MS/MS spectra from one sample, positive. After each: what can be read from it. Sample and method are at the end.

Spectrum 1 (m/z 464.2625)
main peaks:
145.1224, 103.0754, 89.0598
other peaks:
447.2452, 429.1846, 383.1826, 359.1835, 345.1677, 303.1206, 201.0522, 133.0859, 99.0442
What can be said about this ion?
Best ion formula, uncertain: C23H39NNaO7+. This ion alone may not settle the call. Estimated probability 0.73. Retention 7.5 min.
Peak formulas, by exact mass: 89.0598 = C4H9O2+; 99.0442 = C5H7O2+; 103.0754 = C5H11O2+; 145.1224 = C8H17O2+

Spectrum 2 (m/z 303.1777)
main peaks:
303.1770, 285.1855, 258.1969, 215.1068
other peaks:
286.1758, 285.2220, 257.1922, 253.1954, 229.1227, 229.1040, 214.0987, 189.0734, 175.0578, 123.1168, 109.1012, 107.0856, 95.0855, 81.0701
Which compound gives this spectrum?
Low-mass fragments fit 123.1168 C9H15+, 109.1012 C8H13+, 107.0856 C8H11+, 95.0855 C7H11+, 81.0701 C6H9+. Retention 10.4 min.

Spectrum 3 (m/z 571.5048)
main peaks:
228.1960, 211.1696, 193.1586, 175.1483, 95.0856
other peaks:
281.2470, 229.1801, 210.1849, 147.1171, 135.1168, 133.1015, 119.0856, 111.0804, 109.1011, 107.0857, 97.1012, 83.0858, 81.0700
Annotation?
Candidate ion formulas, none certain: C33H67N2O5+ (score 0.80, explains 100%). Under C33H67N2O5+: assigned ions: 281.2470 C18H33O2+, 228.1960 C13H26NO2+, 211.1696 C13H23O2+, 210.1849 C13H24NO+, 193.1586 C13H21O+, 175.1483 C13H19+, 133.1015 C10H13+, 109.1011 C8H13+, 97.1012 C7H13+, 95.0856 C7H11+, 83.0858 C6H11+, 81.0700 C6H9+. Retention 11.7 min.

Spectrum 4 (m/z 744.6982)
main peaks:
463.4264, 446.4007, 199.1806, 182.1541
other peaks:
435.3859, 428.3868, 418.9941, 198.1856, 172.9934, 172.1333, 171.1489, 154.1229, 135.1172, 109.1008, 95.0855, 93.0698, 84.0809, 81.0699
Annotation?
Candidate ion formulas, none certain: C47H90N3O3+ (score 0.46, explains 85%). Low-mass fragments fit 154.1229 C9H16NO+. Retention 12.2 min.

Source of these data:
Source given for the study: environmental samples
Acquired on: Q Exactive
Study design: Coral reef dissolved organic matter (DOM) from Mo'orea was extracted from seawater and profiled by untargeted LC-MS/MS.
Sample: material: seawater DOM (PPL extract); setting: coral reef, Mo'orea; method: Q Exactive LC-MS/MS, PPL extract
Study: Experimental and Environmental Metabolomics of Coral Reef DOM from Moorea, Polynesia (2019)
